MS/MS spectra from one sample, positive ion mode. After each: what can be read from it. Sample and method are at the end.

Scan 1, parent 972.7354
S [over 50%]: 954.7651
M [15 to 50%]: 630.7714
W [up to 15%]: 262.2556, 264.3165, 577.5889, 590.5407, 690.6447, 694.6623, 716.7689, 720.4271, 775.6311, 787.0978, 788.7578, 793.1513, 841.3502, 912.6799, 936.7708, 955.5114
Ion formula probably C54H102NO13+. A better scan would help confirm this. RT 23.2 min.

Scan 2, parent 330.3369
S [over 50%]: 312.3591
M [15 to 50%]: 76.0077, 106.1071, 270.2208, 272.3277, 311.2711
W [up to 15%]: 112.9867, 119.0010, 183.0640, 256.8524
Ion formula probably C20H44NO2+. Some main peaks are unassigned, so the spectrum may be mixed. RT 23.2 min.

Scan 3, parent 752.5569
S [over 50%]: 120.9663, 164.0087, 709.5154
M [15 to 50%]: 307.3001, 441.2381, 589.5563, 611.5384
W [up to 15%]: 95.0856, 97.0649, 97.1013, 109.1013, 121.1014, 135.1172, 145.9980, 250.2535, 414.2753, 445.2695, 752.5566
Ion C41H80NNaO7P+, likely [M+Na]+ of C41H80NO7P; structure open. A better scan would help confirm this. Confidence 0.76. RT 23.2 min.

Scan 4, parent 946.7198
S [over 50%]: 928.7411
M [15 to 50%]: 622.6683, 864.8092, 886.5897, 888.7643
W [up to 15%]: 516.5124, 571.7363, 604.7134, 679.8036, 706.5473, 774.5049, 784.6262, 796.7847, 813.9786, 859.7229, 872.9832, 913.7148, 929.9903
Ion formula probably C52H100NO13+. A better scan would help confirm this. RT 23.2 min.

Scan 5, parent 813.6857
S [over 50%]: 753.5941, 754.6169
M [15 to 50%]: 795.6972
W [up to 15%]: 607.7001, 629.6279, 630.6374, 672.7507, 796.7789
Ion formula probably C47H94N2O6P+. A better scan would help confirm this. Some main peaks are unassigned, so the spectrum may be mixed. RT 23.3 min.

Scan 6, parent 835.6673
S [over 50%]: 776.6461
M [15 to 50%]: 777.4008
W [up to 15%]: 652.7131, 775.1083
Ion formula probably C47H93N2NaO6P+. This ion alone may not settle the call. RT 23.3 min.

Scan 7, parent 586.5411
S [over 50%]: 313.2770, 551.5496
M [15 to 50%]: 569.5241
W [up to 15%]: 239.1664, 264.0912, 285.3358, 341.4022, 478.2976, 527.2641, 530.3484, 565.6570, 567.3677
The ion is C35H72NO5+. Some main peaks are unassigned, so the spectrum may be mixed. RT 23.4 min.

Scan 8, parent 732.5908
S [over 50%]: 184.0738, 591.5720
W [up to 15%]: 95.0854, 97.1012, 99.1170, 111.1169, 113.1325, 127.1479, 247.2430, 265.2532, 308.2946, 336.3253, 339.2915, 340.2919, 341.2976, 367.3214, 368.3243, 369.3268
Fragments: 591.5720 C39H75O3+, 184.0738 C5H15NO4P+. Ion formula probably C41H83NO7P+. Likely class: Glycerophospholipids. Confidence 0.81. RT 23.4 min.

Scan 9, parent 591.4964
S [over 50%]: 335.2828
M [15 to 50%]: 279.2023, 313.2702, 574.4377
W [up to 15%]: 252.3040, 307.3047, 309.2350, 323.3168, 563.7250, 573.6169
The ion is C35H68NaO5+. This ion alone may not settle the call. RT 23.4 min.

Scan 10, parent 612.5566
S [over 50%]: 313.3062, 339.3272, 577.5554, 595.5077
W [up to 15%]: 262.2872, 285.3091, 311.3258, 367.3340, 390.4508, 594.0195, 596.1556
Ion formula probably C37H74NO5+. Some main peaks are unassigned, so the spectrum may be mixed. RT 23.4 min.

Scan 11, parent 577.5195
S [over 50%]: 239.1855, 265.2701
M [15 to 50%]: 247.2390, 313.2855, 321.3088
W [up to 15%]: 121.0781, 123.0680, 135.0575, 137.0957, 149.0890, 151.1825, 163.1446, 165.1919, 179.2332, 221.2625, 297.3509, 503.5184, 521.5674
The ion is C37H69O4+. A better scan would help confirm this. Some main peaks are unassigned, so the spectrum may be mixed. RT 23.4 min.

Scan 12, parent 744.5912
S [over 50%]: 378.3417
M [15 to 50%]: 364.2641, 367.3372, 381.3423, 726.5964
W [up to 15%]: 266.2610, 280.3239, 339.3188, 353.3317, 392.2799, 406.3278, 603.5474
Main product ions: 367.3372 C27H43+, 364.2641 C25H34NO+. Likely the lipid PE 37:0 (C42H84NO8P, [M+H-H2O]+). Confidence 0.70. RT 23.6 min.

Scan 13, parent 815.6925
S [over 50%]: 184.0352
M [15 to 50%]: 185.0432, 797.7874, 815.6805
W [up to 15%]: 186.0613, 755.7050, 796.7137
Ion formula probably C47H94N2O6P+. What was isolated is the M+2 isotope of that ion. RT 23.6 min.

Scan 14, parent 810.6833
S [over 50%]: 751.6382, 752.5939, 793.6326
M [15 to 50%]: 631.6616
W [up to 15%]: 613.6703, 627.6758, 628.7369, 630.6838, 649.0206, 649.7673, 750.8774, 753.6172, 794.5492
Ion formula probably C48H92NO8+. A better scan would help confirm this. Some main peaks are unassigned, so the spectrum may be mixed. RT 23.6 min.

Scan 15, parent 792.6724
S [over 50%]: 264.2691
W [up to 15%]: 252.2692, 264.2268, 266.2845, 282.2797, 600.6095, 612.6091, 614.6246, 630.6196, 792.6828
Fragment formulas: 282.2797 C18H36NO+, 264.2691 C18H34N+, 252.2692 C17H34N+. Likely the lipid HexCer 42:2;O2 (C48H91NO8, [M+H-H2O]+). Confidence 0.82. RT 23.6 min.

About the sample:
Species: Homo sapiens
Acquired on: LTQ Orbitrap Velos
Sample: strain: HEK293T; treatment: viral protein ORF3a plasmid; material: cells; time: 48 h
Dataset: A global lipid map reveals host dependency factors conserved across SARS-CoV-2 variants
